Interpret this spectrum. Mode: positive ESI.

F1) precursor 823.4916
strong (>30%): 85.0765 [C4H9N2+] 364.2474 [C19H32N4O3+•]
medium (5-30%): 70.0657 [C4H8N+] 141.0652 [C6H9N2O2+] 161.0920 [C6H13N2O3+] 225.1341 336.2519 [C16H30N7O+] 346.2373 [C21H32NO3+] 354.2642 [C20H36NO4+] 442.2397 [C17H36N3O10+]
Annotation?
Ion formula probably C39H67N8O11+. This ion alone may not settle the call. (p = 0.69). tR 5.3 min.

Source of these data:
Species: Streptomyces sp.
Acquired on: Q Exactive HF
This injection: method: high mass range acquisition
Title: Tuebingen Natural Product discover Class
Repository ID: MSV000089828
